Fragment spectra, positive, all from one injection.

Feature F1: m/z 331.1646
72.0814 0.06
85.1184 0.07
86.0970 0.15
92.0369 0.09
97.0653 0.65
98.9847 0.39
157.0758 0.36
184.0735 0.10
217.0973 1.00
Small ions: 97.0653 C6H9O+, 86.0970 C5H12N+, 72.0814 C4H10N+. Retention time: 576 s.

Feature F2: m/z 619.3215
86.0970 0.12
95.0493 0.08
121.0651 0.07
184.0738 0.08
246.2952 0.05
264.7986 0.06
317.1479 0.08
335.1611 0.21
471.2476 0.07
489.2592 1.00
Small ions: 121.0651 C8H9O+, 95.0493 C6H7O+, 86.0970 C5H12N+. Retention time: 574 s.

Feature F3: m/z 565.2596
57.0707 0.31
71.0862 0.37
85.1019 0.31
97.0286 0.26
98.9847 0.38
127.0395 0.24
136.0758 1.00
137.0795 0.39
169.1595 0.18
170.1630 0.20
Small ions: 169.1595 C11H21O+, 136.0758 C8H10NO+, 127.0395 C6H7O3+, 97.0286 C5H5O2+, 85.1019 C6H13+, 71.0862 C5H11+. Commonly read as 136.0758 (tyrosine immonium), though other structures fit. Retention time: 576 s.

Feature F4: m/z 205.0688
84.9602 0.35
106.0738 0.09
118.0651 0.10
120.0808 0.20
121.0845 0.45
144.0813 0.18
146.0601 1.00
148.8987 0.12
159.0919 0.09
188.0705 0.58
Small ions: 159.0919 C10H11N2+, 144.0813 C10H10N+. Retention time: 571 s.

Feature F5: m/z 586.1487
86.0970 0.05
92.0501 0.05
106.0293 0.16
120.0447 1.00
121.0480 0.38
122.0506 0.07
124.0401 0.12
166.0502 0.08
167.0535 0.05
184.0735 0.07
Tentative composition C27H27N3O10P+. What was isolated is the M+2 isotope of that ion. Estimated probability 0.66. Retention time: 632 s.

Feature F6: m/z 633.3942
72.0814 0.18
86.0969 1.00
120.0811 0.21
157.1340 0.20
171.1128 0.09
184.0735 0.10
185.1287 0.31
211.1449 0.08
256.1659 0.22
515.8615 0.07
Small ions: 157.1340 C8H17N2O+, 120.0811 C8H10N+, 86.0969 C5H12N+, 72.0814 C4H10N+. Commonly read as 120.0811 (phenylalanine immonium), though other structures fit. Retention time: 569 s.

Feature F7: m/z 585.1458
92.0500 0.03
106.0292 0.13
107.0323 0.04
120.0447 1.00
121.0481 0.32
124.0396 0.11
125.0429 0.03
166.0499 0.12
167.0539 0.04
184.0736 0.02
Tentatively Nc1ccccc1C(=O)OC1C(OP(=O)(O)O)C(O)C(COC(=O)c2cccnc2)OC1n1ccc2ccccc21 or a related isomer (C27H26N3O10P, [M+H]+). Likely class: Indoles and derivatives. What was isolated is the M+1 isotope of that ion. Estimated probability 0.50. Retention time: 632 s.

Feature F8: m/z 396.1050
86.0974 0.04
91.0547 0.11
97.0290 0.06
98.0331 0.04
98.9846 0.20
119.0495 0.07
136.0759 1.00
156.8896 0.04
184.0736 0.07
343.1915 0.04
Ion C14H23NO10P+, likely [M+H]+ of C14H22NO10P; structure open. Estimated probability 0.80. Retention time: 623 s.
Possible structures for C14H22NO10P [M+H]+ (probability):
NCC(O)c1ccc(OC2OC(COP(=O)(O)O)C(O)C(O)C2O)cc1 (in silico) 0.14
other 0.86
Peaks:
m/z 91.0547 C7H7+
m/z 97.0290 C5H5O2+
m/z 98.9846 H4O4P+
m/z 119.0495 C8H7O+
m/z 136.0759 C8H10NO+

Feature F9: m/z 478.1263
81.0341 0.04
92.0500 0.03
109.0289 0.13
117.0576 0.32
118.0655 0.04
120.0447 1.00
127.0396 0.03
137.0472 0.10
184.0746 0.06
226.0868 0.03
Candidate ion formulas, none certain: C23H25ClNO8+, score 0.12. Small ions: 109.0289 C6H5O2+. Retention time: 619 s.

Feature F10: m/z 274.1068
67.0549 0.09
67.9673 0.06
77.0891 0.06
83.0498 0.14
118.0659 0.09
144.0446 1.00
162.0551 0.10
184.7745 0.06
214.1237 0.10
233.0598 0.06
Tentative composition C15H16NO4+. Estimated probability 0.50. Retention time: 607 s.
Peaks:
m/z 67.0549 C5H7+
m/z 83.0498 C5H7O+
m/z 118.0659 C8H8N+
m/z 144.0446 C9H6NO+
m/z 162.0551 C9H8NO2+

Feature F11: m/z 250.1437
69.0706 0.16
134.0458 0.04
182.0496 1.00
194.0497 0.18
Ion formula C14H20NO3+; adduct and structure open. A better scan would help confirm this. Much of the strong signal is not assigned to this ion. Retention time: 589 s.

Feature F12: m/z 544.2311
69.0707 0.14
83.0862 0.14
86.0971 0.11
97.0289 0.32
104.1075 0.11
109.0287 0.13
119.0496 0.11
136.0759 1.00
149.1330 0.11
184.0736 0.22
Candidate ion formulas, none certain: C25H39NO10P+, score 0.31. Small ions: 149.1330 C11H17+, 136.0759 C8H10NO+, 109.0287 C6H5O2+, 104.1075 C5H14NO+, 97.0289 C5H5O2+, 86.0971 C5H12N+, 83.0862 C6H11+, 69.0707 C5H9+. Commonly read as 136.0759 (tyrosine immonium), though other structures fit. Retention time: 624 s.

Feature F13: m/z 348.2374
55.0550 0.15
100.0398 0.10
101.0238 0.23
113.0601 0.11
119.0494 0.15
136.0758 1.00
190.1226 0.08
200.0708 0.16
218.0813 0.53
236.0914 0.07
Small ions: 136.0758 C8H10NO+, 113.0601 C6H9O2+, 101.0238 C4H5O3+, 100.0398 C4H6NO2+. Commonly read as 136.0758 (tyrosine immonium), though other structures fit. Retention time: 602 s.

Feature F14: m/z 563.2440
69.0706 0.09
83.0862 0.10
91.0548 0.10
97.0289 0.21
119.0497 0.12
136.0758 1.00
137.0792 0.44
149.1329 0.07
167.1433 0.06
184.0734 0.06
Small ions: 167.1433 C11H19O+, 149.1329 C11H17+, 136.0758 C8H10NO+, 97.0289 C5H5O2+, 91.0548 C7H7+, 83.0862 C6H11+, 69.0706 C5H9+. Commonly read as 136.0758 (tyrosine immonium), though other structures fit. Retention time: 625 s.

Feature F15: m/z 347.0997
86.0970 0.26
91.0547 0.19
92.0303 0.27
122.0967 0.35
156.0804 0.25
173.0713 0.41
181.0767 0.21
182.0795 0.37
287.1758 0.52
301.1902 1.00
Small ions: 122.0967 C8H12N+, 91.0547 C7H7+, 86.0970 C5H12N+. Commonly read as 91.0547 (benzyl or tropylium), though other structures fit. Retention time: 572 s.

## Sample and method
Organism: Caenorhabditis elegans
Mass spectrometer: Q Exactive HF
Material: worm body (endo-metabolome)
Method: MS2 acquisition: prm
Genotype: wild type (N2)
Study: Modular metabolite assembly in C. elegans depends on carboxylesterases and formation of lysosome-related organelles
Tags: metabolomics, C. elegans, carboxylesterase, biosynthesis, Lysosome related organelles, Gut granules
